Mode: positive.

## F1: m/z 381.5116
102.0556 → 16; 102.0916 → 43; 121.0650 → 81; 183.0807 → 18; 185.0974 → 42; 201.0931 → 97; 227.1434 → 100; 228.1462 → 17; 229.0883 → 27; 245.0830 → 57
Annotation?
Fragments with one fitting formula: 102.0556 C4H8NO2+. No formula scored well. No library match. tR 310 s.

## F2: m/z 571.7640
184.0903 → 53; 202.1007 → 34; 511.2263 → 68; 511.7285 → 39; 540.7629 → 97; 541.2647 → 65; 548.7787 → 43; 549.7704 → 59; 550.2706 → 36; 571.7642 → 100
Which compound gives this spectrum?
No formula scored well. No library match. tR 327 s.

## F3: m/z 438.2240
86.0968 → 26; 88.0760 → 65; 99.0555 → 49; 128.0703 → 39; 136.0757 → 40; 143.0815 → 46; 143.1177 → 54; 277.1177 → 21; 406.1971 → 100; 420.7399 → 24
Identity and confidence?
C21H32N3O7+; most likely C21H31N3O7 as [M+H]+. No structure assigned. tR 317 s.
Possible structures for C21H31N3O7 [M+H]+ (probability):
- CNC(C(=O)NC(C(=O)N1CCCCC1C(=O)O)C(OC)c1ccc(O)cc1)C(C)O 0.29
- not listed 0.71
Peaks:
- 406.1971 C20H28N3O6+ (CH4O lost)
- 277.1177 C14H17N2O4+
- 143.1177 C7H15N2O+
- 143.0815 C6H11N2O2+
- 136.0757 C8H10NO+
- 128.0703 C6H10NO2+
- 99.0555 C4H7N2O+
- 88.0760 C4H10NO+
- 86.0968 C5H12N+

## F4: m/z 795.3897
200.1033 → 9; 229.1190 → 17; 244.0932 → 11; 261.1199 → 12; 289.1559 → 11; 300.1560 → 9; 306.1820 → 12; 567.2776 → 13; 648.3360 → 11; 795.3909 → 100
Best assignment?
No formula scored well. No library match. tR 314 s.

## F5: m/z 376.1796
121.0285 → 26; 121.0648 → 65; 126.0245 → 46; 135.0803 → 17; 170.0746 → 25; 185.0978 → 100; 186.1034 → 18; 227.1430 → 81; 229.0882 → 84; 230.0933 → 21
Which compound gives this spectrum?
No formula scored well. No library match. tR 309 s.

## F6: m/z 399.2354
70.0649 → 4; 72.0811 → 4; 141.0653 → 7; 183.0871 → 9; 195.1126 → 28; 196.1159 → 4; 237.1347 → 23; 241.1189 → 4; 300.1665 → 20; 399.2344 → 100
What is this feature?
Fragments with one fitting formula: 72.0811 C4H10N+, 70.0649 C4H8N+. No formula scored well. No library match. tR 319 s.

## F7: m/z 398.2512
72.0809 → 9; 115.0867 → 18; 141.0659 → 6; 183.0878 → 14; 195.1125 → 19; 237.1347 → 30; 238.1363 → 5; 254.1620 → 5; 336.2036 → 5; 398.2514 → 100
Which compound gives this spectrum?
Fragments with one fitting formula: 115.0867 C5H11N2O+, 72.0809 C4H10N+. No formula scored well. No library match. tR 299 s.

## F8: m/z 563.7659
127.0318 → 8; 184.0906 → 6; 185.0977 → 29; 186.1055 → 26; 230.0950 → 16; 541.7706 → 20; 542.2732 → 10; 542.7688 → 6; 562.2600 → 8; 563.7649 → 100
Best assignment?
No formula scored well. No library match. tR 307 s.

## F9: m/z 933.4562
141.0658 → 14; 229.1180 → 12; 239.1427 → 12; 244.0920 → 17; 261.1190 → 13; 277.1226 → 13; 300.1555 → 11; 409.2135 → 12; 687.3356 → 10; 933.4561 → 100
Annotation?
No formula scored well. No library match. tR 326 s.

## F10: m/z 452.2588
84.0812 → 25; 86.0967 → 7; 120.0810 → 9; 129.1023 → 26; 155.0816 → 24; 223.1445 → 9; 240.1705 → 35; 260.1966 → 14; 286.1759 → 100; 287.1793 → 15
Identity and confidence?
Fragments with one fitting formula: 86.0967 C5H12N+, 84.0812 C5H10N+. No formula scored well. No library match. tR 326 s.

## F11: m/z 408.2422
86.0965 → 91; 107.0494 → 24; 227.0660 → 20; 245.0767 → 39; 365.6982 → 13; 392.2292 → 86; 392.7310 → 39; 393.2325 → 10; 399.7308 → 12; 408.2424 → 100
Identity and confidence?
Fragments with one fitting formula: 86.0965 C5H12N+. No formula scored well. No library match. tR 317 s.

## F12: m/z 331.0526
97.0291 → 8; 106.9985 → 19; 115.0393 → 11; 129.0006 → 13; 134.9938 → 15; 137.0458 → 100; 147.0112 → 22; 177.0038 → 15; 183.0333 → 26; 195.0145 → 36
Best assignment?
Fragments with one fitting formula: 97.0291 C5H5O2+. Formula candidates: C11H15N4O4S2+, score 0.16. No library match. tR 287 s.

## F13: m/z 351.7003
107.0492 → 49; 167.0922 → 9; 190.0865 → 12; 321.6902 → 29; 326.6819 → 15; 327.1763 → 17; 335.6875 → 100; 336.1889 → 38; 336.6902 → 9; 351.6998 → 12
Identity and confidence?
Neutral losses: CH2O to 321.6902. No formula scored well. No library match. tR 309 s.

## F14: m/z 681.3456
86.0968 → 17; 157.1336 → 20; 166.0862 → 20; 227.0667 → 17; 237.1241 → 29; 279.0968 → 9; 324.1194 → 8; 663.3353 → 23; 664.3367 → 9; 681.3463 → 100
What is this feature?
Neutral losses: H2O to 663.3353. Fragments with one fitting formula: 86.0968 C5H12N+. No formula scored well. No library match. tR 334 s.

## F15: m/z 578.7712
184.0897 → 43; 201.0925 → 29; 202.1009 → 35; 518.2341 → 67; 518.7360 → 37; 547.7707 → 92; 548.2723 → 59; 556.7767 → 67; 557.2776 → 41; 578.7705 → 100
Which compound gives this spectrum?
No formula scored well. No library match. tR 331 s.

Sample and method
Organism or sample type: Corallistidae (sponge)
Study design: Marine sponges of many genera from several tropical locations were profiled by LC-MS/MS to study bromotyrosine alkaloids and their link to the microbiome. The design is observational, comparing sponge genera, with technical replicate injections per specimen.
Sample metadata: setting: Solomon Islands; material: frozen sponge tissue; extract: dichloromethane-methanol (1:1); method: C18 reversed phase, positive ESI, Bruker ImpactII Qq-TOF
Project: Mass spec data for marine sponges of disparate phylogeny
